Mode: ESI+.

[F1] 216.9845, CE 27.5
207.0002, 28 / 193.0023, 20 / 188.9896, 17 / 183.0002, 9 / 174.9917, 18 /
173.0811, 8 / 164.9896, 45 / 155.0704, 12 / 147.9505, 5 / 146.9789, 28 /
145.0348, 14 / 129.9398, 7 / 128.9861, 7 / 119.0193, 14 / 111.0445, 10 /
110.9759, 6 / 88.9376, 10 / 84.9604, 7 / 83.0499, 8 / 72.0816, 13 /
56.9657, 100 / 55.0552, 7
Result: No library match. Formula: undetermined. Mass differences fit CO to 188.9896.

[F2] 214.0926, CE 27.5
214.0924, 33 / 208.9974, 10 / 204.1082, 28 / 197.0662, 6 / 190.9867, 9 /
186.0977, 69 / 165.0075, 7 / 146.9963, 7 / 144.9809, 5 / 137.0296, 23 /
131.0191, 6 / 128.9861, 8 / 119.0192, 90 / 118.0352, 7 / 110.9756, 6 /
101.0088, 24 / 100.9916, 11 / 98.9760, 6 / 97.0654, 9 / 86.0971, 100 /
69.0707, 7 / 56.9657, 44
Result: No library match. Formula: undetermined. Mass differences fit CO to 186.0977.

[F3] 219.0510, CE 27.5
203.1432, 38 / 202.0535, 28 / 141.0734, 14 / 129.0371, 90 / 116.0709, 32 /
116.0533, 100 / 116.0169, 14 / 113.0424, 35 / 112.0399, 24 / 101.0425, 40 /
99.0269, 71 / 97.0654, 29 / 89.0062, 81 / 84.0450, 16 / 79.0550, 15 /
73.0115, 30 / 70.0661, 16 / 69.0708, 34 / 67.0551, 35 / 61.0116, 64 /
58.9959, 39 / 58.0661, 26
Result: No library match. Formula: undetermined. Low-mass fragments fit 112.0399 C5H6NO2+, 84.0450 C4H6NO+.

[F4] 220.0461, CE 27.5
220.0462, 26 precursor / 205.1590, 22 / 204.1470, 5 / 188.0202, 6 C7H10NOS2+ loss of CH4O / 172.0428, 39 C7H10NO2S+ loss of CH4S /
158.0270, 6 C6H8NO2S+ loss of C2H6S / 155.0162, 28 C7H7O2S+ loss of CH7NS / 143.0403, 5 / 141.0785, 47 / 140.0166, 100 C6H6NOS+ loss of C2H8OS /
126.0552, 42 C6H8NO2+ loss of C2H6S2 / 122.9902, 8 / 113.0059, 4 C5H5OS+ / 112.0220, 27 C5H6NS+ / 98.9904, 12 C4H3OS+ /
85.0113, 23 C4H5S+ / 82.0658, 5 C5H8N+ / 68.0502, 4 C4H6N+
Result: Tentative composition C8H14NO2S2+.
Candidates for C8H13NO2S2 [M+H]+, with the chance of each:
- COCc1nc(CSC)sc1CO: 0.06
- COC1C(=O)N2CCCSC12SC: 0.04
- something else: 0.90

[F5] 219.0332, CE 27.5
219.0331, 15 precursor / 203.1434, 10 / 142.9986, 36 C6H7S2+ loss of C3H8S / 121.1016, 4 / 113.0426, 7 C6H9S+ /
112.0346, 97 / 111.0267, 100 C6H7S+ / 99.0269, 4 C5H7S+ / 97.0113, 16 C5H5S+ / 79.0549, 4 C6H7+ /
73.0115, 14 C3H5S+
Result: Tentative composition C9H15S3+.
Candidates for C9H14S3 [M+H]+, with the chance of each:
- 2-[(prop-2-enyldisulfanyl)methyl]-3,4-dihydro-2H-thiopyran, C=CCSSCC1CCC=CS1: 0.19
- 3-[(prop-2-enyldisulfanyl)methyl]-3,4-dihydro-2H-thiopyran, C=CCSSCC1CC=CSC1: 0.10
- 1-(prop-2-enyldisulfanyl)-3-prop-2-enylsulfanylprop-1-ene, C=CCSCC=CSSCC=C: 0.09
- something else: 0.62

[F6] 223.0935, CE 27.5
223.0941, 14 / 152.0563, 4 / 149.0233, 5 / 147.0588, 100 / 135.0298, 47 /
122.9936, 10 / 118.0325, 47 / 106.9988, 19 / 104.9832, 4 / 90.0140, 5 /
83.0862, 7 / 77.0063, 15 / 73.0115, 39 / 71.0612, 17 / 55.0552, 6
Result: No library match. Formula candidates: C8H19N2OS2+ (57% of fragment height). Top candidate: [M+H]+ of C8H18N2OS2. Under C8H19N2OS2+: main product ions: 152.0563 C5H14NS2+, 147.0588 C5H11N2OS+, 135.0298 C5H11S2+, 122.9936 C3H7OS2+, 118.0325 C4H8NOS+, 106.9988 C3H7S2+, 104.9832 C3H5S2+, 83.0862 C6H11+, 77.0063 C2H5OS+, 73.0115 C3H5S+, 71.0612 C3H7N2+, 55.0552 C4H7+.

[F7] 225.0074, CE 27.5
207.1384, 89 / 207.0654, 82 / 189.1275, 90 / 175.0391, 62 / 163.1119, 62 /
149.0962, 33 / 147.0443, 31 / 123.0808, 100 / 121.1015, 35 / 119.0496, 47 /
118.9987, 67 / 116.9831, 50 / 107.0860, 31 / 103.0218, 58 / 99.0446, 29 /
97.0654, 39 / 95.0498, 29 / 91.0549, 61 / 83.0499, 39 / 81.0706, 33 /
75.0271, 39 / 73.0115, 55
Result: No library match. Formula: undetermined. Low-mass fragments fit 99.0446 C5H7O2+.

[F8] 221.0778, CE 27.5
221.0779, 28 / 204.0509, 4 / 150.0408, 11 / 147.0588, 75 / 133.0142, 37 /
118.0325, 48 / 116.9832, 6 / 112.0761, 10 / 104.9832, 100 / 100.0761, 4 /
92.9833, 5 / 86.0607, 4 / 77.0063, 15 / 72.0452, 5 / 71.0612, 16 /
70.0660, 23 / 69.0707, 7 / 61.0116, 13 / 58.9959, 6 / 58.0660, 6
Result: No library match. Formula candidates: C8H17N2OS2+ (64% of fragment height).

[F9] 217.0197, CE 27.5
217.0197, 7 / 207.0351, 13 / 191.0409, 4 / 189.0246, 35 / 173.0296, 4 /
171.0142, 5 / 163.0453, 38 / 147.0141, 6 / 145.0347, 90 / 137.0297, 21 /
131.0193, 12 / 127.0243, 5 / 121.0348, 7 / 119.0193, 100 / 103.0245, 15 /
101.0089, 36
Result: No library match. Formula: undetermined. Mass differences fit CO to 189.0246, C3H2O3 to 131.0193.

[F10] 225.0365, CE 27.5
208.0096, 7 C6H10NO3S2+ loss of NH3 / 201.0076, 7 / 182.9971, 5 / 177.0331, 84 C5H9N2O3S+ loss of CH4S / 160.0069, 5 C5H6NO3S+ loss of CH7NS /
131.0454, 26 C4H7N2O3+ loss of C2H6S2 / 130.0501, 100 C5H8NO3+ loss of CH5NS2 / 122.0097, 34 C3H8NS2+ / 116.9860, 4 / 113.0350, 10 C4H5N2O2+ /
112.0397, 23 C5H6NO2+ / 98.9761, 7 / 92.0171, 11 C2H6NOS+ / 85.0403, 31 C3H5N2O+ / 84.9604, 9 /
84.0815, 7 C5H10N+ / 84.0451, 20 C4H6NO+ / 78.9679, 12 CH3S2+ / 74.0067, 68 C2H4NS+ / 56.9657, 11 /
55.0187, 24 C3H3O+
Result: Tentative composition C6H13N2O3S2+.
Candidates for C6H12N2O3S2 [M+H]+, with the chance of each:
- CSSCC(N)C(=O)NCC(=O)O (in silico): 0.13
- something else: 0.87

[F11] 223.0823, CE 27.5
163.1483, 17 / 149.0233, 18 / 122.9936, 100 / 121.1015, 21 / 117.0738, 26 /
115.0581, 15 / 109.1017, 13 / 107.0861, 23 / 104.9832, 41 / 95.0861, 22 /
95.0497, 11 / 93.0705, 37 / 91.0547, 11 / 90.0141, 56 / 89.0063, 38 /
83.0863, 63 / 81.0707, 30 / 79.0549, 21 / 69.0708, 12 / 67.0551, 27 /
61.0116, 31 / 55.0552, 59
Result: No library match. Formula: undetermined. Low-mass fragments fit 149.0233 C8H5O3+.

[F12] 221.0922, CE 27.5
221.0922, 21 precursor / 204.0652, 5 C11H10NO3+ loss of NH3 / 203.0817, 15 C11H11N2O2+ loss of H2O / 175.0868, 100 C10H11N2O+ loss of CH2O2 / 158.0602, 81 C10H8NO+ loss of CH5NO2 /
157.0762, 37 C10H9N2+ loss of CH2O2 + H2O / 155.0467, 8 / 132.0446, 44 C8H6NO+ loss of C3H7NO2 / 130.0653, 74 C9H8N+ loss of C2H5NO3 / 98.9759, 5 /
75.0271, 13
Result: [M+H]+ of C11H12N2O3; best candidate, uncertain: Oxindolylalanine, NC(CC1C(=O)Nc2ccccc21)C(=O)O.
Candidates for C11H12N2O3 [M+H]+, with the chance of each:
- Oxindolylalanine, NC(CC1C(=O)Nc2ccccc21)C(=O)O: 0.63
- O=C(O)C1CC2c3ccccc3NOC2N1: 0.04
- 2-(3-amino-2-oxo-3,4-dihydro-1H-quinolin-4-yl)acetic acid, NC1C(=O)Nc2ccccc2C1CC(=O)O: 0.04
- O=C(O)C1CC2(O)c3ccccc3NC2N1: 0.03
- something else: 0.26

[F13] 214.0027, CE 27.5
165.9994, 15 C4H8NO2S2+ loss of CH4S / 150.9690, 13 / 136.9728, 4 C3H5O2S2+ loss of C2H7NS / 132.9584, 5 / 120.0118, 10 C3H6NO2S+ loss of C2H6S2 /
119.9939, 9 C3H6NS2+ loss of C2H6O2S / 92.9834, 100 C2H5S2+ / 86.0972, 5 C5H12N+ / 82.0659, 4 C5H8N+ / 73.0293, 10 C3H5O2+ /
70.0660, 4 C4H8N+ / 61.0116, 20 C2H5S+ / 56.9657, 8 / 56.0504, 5 C3H6N+
Result: Tentative composition C5H12NO2S3+.

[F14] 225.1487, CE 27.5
225.1477, 15 precursor / 207.1376, 9 C13H19O2+ loss of H2O / 183.1382, 34 C11H19O2+ loss of C2H2O / 167.1069, 27 C10H15O2+ loss of C3H6O / 165.1275, 13 C11H17O+ loss of C2H4O2 /
149.0962, 11 C10H13O+ loss of C3H8O2 / 147.1168, 8 C11H15+ loss of C2H6O3 / 125.0964, 7 C8H13O+ / 123.1171, 17 C9H15+ / 123.0807, 21 C8H11O+ /
121.1015, 16 C9H13+ / 109.0651, 23 C7H9O+ / 107.0860, 38 C8H11+ / 105.0703, 7 C8H9+ / 99.0446, 100 C5H7O2+ /
97.0654, 9 C6H9O+ / 95.0861, 10 C7H11+ / 83.0863, 7 C6H11+ / 83.0498, 6 C5H7O+ / 81.0706, 10 C6H9+ /
71.0500, 41 C4H7O+ / 55.0551, 6 C4H7+
Result: C13H21O3+; most likely C13H20O3 as [M+H]+. No structure assigned.

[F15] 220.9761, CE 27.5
220.9762, 100 precursor / 205.1591, 12 / 161.1325, 10 / 157.0144, 16 C7H9S2+ loss of O2S / 147.1168, 8 /
132.9778, 11 C4H5OS2+ loss of C3H4OS / 129.0372, 31 C6H9OS+ loss of COS2 / 124.0346, 12 C7H8S+• / 119.0857, 12 / 116.9831, 85 C4H5S2+ /
105.0704, 11 / 105.0010, 14 C3H5O2S+ / 101.0425, 13 C5H9S+ / 91.0547, 12 C7H7+ / 89.0063, 13 C3H5OS+ /
81.0706, 9 C6H9+ / 79.0550, 8 C6H7+ / 73.0115, 10 C3H5S+ / 69.0707, 9 C5H9+ / 67.0551, 16 C5H7+ /
61.0116, 18 C2H5S+ / 58.9959, 18 C2H3S+
Result: Tentative composition C7H9O2S3+.

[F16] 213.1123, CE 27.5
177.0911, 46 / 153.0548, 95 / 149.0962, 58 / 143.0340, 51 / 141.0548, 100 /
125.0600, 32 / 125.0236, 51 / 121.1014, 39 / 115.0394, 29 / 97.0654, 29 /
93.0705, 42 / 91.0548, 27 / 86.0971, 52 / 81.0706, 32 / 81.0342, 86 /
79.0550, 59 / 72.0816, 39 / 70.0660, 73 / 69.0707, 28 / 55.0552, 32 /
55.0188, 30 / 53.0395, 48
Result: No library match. Formula: undetermined. Mass differences fit 2 H2O to 177.0911, CH2O2 + H2O to 149.0962, C5H8O4 to 81.0706. Low-mass fragments fit 153.0548 C8H9O3+, 149.0962 C10H13O+, 143.0340 C6H7O4+, 141.0548 C7H9O3+, 125.0600 C7H9O2+, 125.0236 C6H5O3+, 121.1014 C9H13+, 115.0394 C5H7O3+, 97.0654 C6H9O+, 93.0705 C7H9+, 91.0548 C7H7+.

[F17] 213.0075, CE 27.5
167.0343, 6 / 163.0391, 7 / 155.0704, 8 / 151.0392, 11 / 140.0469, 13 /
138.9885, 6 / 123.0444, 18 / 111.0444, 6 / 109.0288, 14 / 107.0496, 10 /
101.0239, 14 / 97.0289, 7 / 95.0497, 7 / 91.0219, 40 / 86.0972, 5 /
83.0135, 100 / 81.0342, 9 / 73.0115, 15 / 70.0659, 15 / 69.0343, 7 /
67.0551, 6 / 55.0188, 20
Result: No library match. Formula: undetermined. Low-mass fragments fit 109.0288 C6H5O2+, 101.0239 C4H5O3+, 97.0289 C5H5O2+.

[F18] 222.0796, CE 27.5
176.0742, 10 C7H14NO2S+ loss of CH2O2 / 163.0424, 21 C6H11O3S+ loss of C2H5NO / 120.0481, 25 C4H10NOS+ / 117.0371, 8 C5H9OS+ / 105.0011, 4 C3H5O2S+ /
103.0395, 64 C4H7O3+ / 100.0762, 9 C5H10NO+ / 89.0062, 4 C3H5OS+ / 86.9908, 5 C3H3OS+ / 86.0608, 100 C4H8NO+ /
85.0291, 10 C4H5O2+ / 84.0815, 6 C5H10N+ / 70.0660, 8 C4H8N+ / 61.0116, 5 C2H5S+ / 58.9959, 5 C2H3S+ /
57.0345, 7 C3H5O+ / 56.9657, 10
Result: C8H16NO4S+; most likely C8H15NO4S as [M+H]+. No structure assigned.
Candidates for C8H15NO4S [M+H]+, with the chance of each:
- CC(=O)NCCSCCC(O)C(=O)O (in silico): 0.14
- something else: 0.86

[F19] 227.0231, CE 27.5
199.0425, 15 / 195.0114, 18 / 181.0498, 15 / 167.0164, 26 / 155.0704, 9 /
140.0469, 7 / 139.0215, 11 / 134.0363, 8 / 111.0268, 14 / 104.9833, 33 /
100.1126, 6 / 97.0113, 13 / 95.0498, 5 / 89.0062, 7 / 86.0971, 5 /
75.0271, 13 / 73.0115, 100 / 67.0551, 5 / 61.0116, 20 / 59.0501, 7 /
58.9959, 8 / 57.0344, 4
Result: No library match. Formula: undetermined.

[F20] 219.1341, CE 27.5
219.1341, 7 precursor / 201.1235, 4 C9H17N2O3+ loss of H2O / 173.1287, 24 C8H17N2O2+ loss of CH2O2 / 132.1021, 46 C6H14NO2+ loss of C3H5NO2 / 86.0971, 67 C5H12N+ /
60.0453, 100 C2H6NO+
Result: Tentatively Serylleucine, CC(C)CC(NC(=O)C(N)CO)C(=O)O or a related isomer (C9H18N2O4, [M+H]+). Likely class: Carboxylic acids and derivatives.
Candidates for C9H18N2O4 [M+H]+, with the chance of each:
- Serylleucine, CC(C)CC(NC(=O)C(N)CO)C(=O)O: 0.65
- Ser-Ile, CCC(C)C(NC(=O)C(N)CO)C(=O)O: 0.05
- something else: 0.30

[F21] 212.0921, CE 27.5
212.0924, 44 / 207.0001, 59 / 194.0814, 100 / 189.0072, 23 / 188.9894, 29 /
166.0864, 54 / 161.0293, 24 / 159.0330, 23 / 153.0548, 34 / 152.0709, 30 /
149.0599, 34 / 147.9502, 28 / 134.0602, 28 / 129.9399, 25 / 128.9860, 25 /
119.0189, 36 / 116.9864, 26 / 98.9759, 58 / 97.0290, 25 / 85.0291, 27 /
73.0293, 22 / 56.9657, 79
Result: Tentative composition C10H14NO4+.

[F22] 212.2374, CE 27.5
212.2375, 100 precursor / 139.0452, 29 / 111.1173, 1 C8H15+ / 98.0608, 1 / 97.1017, 12 C7H13+ /
95.0861, 2 C7H11+ / 95.0734, 4 / 94.0657, 2 / 85.1021, 1 C6H13+ / 83.0863, 21 C6H11+ /
81.0706, 3 C6H9+ / 73.0116, 2 / 71.0865, 7 C5H11+ / 69.0708, 25 C5H9+ / 67.0550, 1 C5H7+ /
57.0708, 13 C4H9+ / 56.9655, 2 / 55.0552, 25 C4H7+
Result: Ion formula C14H30N+; adduct and structure open.

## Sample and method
Organism listed for the study: Allium macrostemon
MS platform: Q Exactive
Project: Reference metabolome of Allium macrostemon, several tissues, redundant spectra removed
